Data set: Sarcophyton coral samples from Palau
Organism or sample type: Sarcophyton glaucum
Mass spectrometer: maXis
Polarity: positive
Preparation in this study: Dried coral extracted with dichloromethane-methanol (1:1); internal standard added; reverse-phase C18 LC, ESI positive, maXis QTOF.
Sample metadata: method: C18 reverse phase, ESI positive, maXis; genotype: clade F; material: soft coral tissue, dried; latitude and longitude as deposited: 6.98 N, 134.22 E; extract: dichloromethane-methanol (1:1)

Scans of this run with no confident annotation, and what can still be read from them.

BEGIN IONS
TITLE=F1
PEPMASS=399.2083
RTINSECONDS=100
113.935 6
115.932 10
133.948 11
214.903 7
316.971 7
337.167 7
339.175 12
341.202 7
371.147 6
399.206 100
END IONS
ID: Tentative composition C26H27N2O2+. A better scan would help confirm this.

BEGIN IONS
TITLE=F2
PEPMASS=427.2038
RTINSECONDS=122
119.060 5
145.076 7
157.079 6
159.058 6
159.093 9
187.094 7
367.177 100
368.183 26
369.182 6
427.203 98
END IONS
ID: Small ions: 119.060 C7H7N2+.

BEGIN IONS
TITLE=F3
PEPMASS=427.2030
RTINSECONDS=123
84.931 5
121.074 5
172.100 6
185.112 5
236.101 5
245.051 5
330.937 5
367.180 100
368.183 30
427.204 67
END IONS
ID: Tentative composition C27H27N2O3+. (p = 0.57).
Peak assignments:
  367.180 C25H23N2O+ loss of C2H4O2
  427.204 precursor
Chance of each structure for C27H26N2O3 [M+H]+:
  O=C(O)CCc1c(C=C2C(=O)Nc3ccc(-c4ccccc4)cc32)[nH]c2c1CCCCC2 (0.14)
  O=C(O)CCc1c(C=C2C(=O)Nc3cc(-c4ccccc4)ccc32)[nH]c2c1CCCCC2 (0.05)
  something else (0.81)

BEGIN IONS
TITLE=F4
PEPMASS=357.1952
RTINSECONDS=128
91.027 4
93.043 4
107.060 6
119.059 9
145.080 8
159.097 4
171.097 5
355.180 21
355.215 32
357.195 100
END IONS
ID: Small ions: 107.060 C6H7N2+.

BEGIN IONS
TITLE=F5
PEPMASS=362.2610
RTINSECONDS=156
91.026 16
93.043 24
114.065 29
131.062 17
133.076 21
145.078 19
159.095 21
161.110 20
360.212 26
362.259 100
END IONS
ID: Unknown.

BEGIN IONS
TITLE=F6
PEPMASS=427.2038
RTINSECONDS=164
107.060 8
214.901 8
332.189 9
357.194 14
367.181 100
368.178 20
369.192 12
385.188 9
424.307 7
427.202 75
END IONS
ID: Tentative composition C24H28FN2O4+. (p = 0.61).
Peak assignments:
  107.060 C6H7N2+
  357.194 C21H27NO4+•
  367.181 C22H24FN2O2+ loss of C2H4O2
  368.178 C23H25FO3+•
  427.202 precursor

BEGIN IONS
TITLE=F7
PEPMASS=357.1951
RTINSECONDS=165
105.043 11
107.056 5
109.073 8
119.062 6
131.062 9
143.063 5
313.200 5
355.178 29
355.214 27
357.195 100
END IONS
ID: No confident match or formula.

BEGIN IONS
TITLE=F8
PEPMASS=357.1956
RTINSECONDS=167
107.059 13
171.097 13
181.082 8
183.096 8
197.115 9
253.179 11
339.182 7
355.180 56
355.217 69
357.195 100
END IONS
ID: Unknown.

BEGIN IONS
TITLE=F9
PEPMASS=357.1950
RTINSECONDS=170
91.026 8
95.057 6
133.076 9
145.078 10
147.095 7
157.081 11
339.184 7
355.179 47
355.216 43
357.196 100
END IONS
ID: Precursor loses H2O to 339.184.

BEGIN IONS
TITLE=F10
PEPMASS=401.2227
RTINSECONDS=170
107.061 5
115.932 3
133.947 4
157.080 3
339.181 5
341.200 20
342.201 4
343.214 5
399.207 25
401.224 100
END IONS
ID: Precursor loses C2H4O2 to 341.200. Small ions: 107.061 C6H7N2+.

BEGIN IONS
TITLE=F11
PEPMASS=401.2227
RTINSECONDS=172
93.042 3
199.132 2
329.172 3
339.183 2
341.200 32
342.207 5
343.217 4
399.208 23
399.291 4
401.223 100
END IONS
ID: Formula candidates: C26H29N2O2+, score 0.20. Precursor loses C2H4O2 to 341.200.

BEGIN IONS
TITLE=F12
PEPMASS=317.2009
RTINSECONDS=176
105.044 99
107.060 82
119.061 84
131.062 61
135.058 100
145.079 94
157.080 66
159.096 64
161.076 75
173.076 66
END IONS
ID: Small ions: 119.061 C7H7N2+.

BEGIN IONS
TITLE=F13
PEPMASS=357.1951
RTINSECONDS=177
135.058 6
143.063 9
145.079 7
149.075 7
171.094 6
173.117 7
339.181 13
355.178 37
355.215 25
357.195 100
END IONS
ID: Unknown.

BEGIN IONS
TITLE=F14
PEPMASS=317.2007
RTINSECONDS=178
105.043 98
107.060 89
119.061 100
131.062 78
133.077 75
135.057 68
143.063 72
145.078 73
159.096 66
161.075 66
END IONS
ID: Small ions: 119.061 C7H7N2+, 107.060 C6H7N2+.

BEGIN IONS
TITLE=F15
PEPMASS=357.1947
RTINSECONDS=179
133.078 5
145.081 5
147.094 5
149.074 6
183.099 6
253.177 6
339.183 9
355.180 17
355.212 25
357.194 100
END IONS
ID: Precursor loses H2O to 339.183.

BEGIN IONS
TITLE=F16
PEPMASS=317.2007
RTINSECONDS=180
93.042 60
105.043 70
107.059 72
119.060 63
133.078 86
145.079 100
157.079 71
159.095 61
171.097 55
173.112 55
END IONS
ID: Unassigned.

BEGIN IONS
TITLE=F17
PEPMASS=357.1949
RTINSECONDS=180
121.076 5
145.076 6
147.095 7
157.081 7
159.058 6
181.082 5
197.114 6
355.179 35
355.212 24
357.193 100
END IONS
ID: No confident match or formula.

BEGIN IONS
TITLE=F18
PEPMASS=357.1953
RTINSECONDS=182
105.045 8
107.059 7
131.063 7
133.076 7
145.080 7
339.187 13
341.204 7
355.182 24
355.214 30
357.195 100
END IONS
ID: Small ions: 105.045 C6H5N2+.

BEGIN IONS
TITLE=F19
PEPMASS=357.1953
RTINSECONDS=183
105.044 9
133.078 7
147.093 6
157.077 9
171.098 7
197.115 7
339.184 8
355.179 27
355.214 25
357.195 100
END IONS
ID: Precursor loses H2O to 339.184.

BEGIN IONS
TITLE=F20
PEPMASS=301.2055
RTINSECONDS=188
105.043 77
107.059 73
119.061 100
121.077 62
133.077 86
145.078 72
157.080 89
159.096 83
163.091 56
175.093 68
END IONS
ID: No confident match or formula.

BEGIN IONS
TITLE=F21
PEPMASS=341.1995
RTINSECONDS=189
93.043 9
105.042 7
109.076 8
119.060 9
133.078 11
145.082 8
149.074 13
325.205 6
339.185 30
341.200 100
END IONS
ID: Small ions: 119.060 C7H7N2+, 109.076 C6H9N2+.

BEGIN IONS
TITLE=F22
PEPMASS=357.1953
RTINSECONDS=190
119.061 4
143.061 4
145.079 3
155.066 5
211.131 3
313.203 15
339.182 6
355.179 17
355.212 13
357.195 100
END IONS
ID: No confident match or formula.

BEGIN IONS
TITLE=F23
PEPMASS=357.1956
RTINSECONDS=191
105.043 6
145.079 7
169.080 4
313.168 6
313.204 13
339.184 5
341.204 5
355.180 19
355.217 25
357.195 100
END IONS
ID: Precursor loses H2O to 339.184.

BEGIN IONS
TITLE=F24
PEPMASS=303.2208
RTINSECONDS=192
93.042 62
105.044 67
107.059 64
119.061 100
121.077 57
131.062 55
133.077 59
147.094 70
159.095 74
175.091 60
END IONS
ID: No annotation.

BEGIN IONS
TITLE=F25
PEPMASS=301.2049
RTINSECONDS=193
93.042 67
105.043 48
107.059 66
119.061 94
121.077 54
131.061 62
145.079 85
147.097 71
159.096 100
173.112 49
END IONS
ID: Unassigned.

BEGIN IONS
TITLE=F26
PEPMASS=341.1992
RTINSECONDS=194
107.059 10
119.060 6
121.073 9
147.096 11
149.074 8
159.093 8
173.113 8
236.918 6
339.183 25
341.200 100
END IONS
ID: Small ions: 119.060 C7H7N2+.

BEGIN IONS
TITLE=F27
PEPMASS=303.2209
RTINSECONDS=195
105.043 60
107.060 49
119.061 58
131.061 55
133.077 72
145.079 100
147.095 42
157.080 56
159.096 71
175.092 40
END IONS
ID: Not annotated.

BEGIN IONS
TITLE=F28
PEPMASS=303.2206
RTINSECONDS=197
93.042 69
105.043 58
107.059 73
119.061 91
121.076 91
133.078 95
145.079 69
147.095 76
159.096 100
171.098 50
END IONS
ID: No confident match or formula.

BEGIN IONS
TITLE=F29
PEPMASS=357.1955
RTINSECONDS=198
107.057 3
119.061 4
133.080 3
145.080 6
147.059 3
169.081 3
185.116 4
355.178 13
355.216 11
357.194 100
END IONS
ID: Small ions: 119.061 C7H7N2+.

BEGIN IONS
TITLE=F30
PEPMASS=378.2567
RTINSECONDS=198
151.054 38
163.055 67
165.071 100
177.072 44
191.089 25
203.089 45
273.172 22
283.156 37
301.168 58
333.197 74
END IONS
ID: Precursor loses C2H7N to 333.197.
